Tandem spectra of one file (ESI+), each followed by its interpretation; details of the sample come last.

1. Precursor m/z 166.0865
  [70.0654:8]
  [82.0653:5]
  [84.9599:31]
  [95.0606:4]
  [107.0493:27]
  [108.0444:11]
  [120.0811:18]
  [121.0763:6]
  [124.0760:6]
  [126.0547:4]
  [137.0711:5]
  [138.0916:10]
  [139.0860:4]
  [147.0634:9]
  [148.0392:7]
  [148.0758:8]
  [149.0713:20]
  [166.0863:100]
Precursor loses H2O to 148.0758, CO to 138.0916, C2H2O to 124.0760, CH2O2 to 120.0811. Fragments: 120.0811 C8H10N+, 107.0493 C7H7O+. Ion formula C9H12NO2+; adduct and structure open. May be an in-source fragment. Eluted at 0.9 min.

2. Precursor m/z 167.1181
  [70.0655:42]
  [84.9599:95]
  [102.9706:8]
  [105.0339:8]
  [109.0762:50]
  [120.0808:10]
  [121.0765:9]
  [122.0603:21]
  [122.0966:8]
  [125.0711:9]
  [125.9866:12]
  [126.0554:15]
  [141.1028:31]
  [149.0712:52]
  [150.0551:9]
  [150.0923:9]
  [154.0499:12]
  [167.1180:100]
Precursor loses C2H7N to 122.0603. Assigned ions: 141.1028 C7H13N2O+, 122.0603 C7H8NO+, 109.0762 C6H9N2+, 70.0655 C4H8N+. Ion C9H15N2O+, likely [M+H]+ of C9H14N2O; structure open. Eluted at 0.9 min.

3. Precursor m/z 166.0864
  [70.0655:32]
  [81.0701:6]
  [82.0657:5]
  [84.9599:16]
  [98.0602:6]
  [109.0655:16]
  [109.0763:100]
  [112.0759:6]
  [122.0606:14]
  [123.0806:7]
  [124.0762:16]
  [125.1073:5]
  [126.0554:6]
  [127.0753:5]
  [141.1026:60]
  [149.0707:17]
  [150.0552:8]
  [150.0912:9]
Precursor loses C2H2O to 124.0762. Peaks explained: 109.0655 C7H9O+, 70.0655 C4H8N+. Ion formula probably C9H12NO2+. May be an in-source fragment. Much of the strong signal is not assigned to this ion. Eluted at 0.9 min.

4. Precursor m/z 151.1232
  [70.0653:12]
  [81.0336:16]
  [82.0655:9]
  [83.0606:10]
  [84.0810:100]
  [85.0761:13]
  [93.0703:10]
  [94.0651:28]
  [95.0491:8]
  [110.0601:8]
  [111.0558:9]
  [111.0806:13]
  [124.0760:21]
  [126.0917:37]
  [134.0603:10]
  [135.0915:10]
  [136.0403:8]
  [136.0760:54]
Main product ions: 94.0651 C6H8N+, 84.0810 C5H10N+. Ion formula probably C9H15N2+. (p = 0.73). Eluted at 0.9 min.

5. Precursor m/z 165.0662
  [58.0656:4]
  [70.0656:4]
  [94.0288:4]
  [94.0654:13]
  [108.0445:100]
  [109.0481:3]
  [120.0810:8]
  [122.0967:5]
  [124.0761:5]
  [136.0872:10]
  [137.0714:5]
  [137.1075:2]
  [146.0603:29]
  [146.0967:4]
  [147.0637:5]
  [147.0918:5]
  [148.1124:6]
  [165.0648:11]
Fragment formulas: 108.0445 C6H6NO+, 94.0654 C6H8N+. Ion C8H9N2O2+, likely [M+H]+ of C8H8N2O2; structure open. (p = 0.75). Eluted at 0.9 min.

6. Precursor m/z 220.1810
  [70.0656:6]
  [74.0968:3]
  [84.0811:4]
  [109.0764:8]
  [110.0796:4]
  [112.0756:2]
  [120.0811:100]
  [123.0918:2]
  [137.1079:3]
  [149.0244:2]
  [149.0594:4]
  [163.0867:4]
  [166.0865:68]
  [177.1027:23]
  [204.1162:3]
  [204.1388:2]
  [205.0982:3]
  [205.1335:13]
Assigned ions: 120.0811 C8H10N+, 109.0764 C6H9N2+, 70.0656 C4H8N+. Ion formula probably C13H22N3+. Much of the strong signal is not assigned to this ion. Eluted at 0.9 min.

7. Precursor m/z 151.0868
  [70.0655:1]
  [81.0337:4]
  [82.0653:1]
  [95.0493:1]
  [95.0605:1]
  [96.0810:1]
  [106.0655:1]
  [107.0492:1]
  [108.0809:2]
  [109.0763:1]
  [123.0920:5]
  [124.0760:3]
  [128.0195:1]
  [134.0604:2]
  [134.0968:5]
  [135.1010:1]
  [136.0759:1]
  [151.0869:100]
Precursor loses NH3 to 134.0604, HCN to 124.0760, CO to 123.0920, HNCO to 108.0809. Main product ions: 123.0920 C7H11N2+, 81.0337 C5H5O+. Ion C8H11N2O+, likely [M+H]+ of C8H10N2O; structure open. (p = 0.85). Eluted at 0.9 min.

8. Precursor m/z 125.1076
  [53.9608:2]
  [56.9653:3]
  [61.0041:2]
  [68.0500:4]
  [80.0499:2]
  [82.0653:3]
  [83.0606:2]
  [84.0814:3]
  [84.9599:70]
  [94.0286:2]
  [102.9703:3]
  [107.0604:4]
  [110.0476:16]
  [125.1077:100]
Ion formula probably C7H13N2+. This scan alone may not settle the call. Eluted at 0.9 min.

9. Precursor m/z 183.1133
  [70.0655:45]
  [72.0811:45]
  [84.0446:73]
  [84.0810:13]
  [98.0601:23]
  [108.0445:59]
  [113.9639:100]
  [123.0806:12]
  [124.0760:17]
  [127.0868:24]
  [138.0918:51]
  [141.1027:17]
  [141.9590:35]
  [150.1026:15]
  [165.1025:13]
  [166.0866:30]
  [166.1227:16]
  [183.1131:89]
Precursor loses NH3 to 166.0866, H2O to 165.1025, C2H2O to 141.1027, CH3NO to 138.0918. Ion formula C9H15N2O2+; adduct and structure open. This scan alone may not settle the call. (p = 0.96). Eluted at 0.9 min.

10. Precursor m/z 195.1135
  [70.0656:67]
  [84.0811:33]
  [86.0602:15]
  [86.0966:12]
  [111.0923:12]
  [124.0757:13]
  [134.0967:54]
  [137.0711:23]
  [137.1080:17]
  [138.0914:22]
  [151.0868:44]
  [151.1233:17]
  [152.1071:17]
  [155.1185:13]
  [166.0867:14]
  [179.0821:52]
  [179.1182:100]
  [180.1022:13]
Precursor loses HNCO to 152.1071, CO2 to 151.1233. Ion C10H15N2O2+, likely [M+H]+ of C10H14N2O2; structure open. This scan alone may not settle the call. (p = 0.72). Eluted at 1.0 min.
Structure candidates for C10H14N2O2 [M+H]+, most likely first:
- O=C1C2CCCN2C(=O)C2CCCN12 24%
- other 76%

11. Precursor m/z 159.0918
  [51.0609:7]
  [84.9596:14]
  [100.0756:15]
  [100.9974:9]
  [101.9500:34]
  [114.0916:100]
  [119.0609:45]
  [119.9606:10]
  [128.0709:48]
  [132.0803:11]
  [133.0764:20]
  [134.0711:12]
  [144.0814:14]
Precursor loses HCN to 132.0803. Ion formula probably C10H11N2+. This scan alone may not settle the call. Much of the strong signal is not assigned to this ion. Eluted at 1.0 min.

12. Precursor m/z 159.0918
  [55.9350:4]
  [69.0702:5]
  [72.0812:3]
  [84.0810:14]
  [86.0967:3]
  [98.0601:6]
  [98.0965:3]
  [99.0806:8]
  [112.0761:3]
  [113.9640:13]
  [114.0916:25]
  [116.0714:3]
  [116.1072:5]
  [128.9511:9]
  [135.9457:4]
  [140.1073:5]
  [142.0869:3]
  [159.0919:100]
Ion formula probably C10H11N2+. This scan alone may not settle the call. Eluted at 1.0 min.

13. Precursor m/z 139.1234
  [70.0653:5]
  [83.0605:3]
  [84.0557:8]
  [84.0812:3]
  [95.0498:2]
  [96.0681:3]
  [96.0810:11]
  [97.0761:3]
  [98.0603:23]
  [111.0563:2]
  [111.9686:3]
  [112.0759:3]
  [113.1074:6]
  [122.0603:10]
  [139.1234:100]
Precursor loses C3H6 to 97.0761, C4H8 to 83.0605. Ion formula probably C8H15N2+. This scan alone may not settle the call. Eluted at 1.0 min.

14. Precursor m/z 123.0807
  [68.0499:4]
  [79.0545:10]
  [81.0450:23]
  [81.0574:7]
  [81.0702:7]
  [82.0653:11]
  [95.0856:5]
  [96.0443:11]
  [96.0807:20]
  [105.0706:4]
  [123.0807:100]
Precursor loses H2O to 105.0706, CO to 95.0856, C2H2O to 81.0702. Ion formula C8H11O+; adduct and structure open. This scan alone may not settle the call. Eluted at 1.0 min.

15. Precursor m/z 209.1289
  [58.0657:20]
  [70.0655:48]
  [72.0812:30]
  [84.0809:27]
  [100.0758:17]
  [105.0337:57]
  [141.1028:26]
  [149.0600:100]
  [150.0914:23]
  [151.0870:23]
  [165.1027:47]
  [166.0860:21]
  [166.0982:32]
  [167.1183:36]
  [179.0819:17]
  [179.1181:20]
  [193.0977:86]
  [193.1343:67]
Precursor loses CH2O to 179.1181, C2H2O to 167.1183. Ion formula probably C11H17N2O2+. This scan alone may not settle the call. (p = 0.89). Eluted at 1.0 min.

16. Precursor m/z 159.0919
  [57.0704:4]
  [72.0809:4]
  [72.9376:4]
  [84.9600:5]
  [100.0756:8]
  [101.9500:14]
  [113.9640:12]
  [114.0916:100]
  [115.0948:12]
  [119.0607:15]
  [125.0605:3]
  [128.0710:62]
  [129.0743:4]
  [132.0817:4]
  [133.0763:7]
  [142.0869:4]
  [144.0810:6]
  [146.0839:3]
Ion formula probably C10H11N2+. This scan alone may not settle the call. Much of the strong signal is not assigned to this ion. Eluted at 1.0 min.

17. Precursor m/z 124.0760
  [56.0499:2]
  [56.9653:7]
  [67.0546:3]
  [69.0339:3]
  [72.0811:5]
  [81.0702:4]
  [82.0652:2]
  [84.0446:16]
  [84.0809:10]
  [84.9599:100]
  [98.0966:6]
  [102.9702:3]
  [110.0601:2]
Ion formula C7H10NO+; adduct and structure open. This scan alone may not settle the call. Much of the strong signal is not assigned to this ion. Eluted at 1.0 min.

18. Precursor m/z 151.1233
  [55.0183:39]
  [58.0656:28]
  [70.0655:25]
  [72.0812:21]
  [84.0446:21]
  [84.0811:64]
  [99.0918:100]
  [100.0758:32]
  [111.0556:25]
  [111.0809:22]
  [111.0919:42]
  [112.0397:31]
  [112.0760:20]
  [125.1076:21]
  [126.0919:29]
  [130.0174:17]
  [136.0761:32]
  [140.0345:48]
Peaks explained: 111.0919 C6H11N2+, 99.0918 C5H11N2+, 84.0811 C5H10N+. Ion formula C9H15N2+; adduct and structure open. Much of the strong signal is not assigned to this ion. Eluted at 1.0 min.

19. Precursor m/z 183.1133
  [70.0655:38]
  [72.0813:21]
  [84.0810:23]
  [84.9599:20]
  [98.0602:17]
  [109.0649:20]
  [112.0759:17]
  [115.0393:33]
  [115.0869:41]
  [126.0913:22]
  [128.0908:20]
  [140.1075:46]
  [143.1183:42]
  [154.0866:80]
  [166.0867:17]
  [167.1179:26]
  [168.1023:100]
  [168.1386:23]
Precursor loses NH3 to 166.0867, HNCO to 140.1075. Ion formula probably C9H15N2O2+. (p = 0.67). Eluted at 1.0 min.

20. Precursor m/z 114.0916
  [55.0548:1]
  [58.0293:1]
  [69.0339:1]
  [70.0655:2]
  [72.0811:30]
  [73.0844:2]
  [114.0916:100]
Precursor loses C2H2O to 72.0811. Fragments: 72.0811 C4H10N+, 70.0655 C4H8N+, 69.0339 C4H5O+, 58.0293 C2H4NO+. Ion C6H12NO+, likely [M+H]+ of C6H11NO; structure open. (p = 0.76). Eluted at 1.0 min.

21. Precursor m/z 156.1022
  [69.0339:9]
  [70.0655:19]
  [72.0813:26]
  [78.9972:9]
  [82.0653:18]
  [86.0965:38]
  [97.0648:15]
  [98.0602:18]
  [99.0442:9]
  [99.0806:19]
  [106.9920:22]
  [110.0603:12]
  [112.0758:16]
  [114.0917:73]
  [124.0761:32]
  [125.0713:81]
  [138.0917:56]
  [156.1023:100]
Precursor loses H2O to 138.0917, CH4O to 124.0761, C2H2O to 114.0917, C2H6O to 110.0603. Ion C8H14NO2+, likely [M+H]+ of C8H13NO2; structure open. (p = 0.85). Eluted at 1.0 min.

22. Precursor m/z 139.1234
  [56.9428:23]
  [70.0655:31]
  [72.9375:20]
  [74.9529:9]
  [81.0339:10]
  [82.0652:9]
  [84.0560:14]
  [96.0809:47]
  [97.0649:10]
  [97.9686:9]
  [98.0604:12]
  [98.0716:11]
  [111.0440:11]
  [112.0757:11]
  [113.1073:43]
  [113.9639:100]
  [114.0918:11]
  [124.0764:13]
Ion formula probably C8H15N2+. This scan alone may not settle the call. Much of the strong signal is not assigned to this ion. Eluted at 1.0 min.

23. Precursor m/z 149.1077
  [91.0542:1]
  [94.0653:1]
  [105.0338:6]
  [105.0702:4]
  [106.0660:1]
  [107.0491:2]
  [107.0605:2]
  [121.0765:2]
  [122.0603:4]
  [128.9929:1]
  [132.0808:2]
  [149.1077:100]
Precursor loses NH3 to 132.0808, C2H4 to 121.0765, C3H6 to 107.0605. Peaks explained: 132.0808 C9H10N+, 107.0605 C6H7N2+, 105.0702 C8H9+. Ion formula probably C9H13N2+. (p = 0.79). Eluted at 1.0 min.
Structure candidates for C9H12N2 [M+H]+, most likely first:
- 3-phenylpropanimidamide, N=C(N)CCc1ccccc1 15%
- 3,4-dihydro-1H-isoquinolin-2-amine, NN1CCc2ccccc2C1 3%
- other 82%

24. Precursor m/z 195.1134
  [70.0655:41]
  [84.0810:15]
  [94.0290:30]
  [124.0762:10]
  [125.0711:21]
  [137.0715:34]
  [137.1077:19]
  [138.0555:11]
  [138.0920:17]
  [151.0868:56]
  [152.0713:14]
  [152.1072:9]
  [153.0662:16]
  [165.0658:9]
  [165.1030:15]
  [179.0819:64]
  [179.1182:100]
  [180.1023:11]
Precursor loses CH2O to 165.1030, C3H6 to 153.0662. Ion C10H15N2O2+, likely [M+H]+ of C10H14N2O2; structure open. This scan alone may not settle the call. (p = 0.73). Eluted at 1.0 min.

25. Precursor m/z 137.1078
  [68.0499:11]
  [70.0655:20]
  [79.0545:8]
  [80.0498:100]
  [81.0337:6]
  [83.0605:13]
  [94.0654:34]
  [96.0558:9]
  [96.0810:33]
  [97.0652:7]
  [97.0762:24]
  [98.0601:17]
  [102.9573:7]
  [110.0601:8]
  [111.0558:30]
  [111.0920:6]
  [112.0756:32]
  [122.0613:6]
Peaks explained: 97.0762 C5H9N2+, 96.0810 C6H10N+, 94.0654 C6H8N+, 83.0605 C4H7N2+, 80.0498 C5H6N+, 70.0655 C4H8N+. Ion formula probably C8H13N2+. (p = 0.82). Eluted at 1.0 min.

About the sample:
Organism: Homo sapiens
Acquired on: Q Exactive
This injection: treatment: hydrogen peroxide bleaching; method: C18 LC-MS/MS positive mode DDA, Q Exactive; material: tooth crown (enamel and dentin)
Project: phase 3 300 human teeth samples
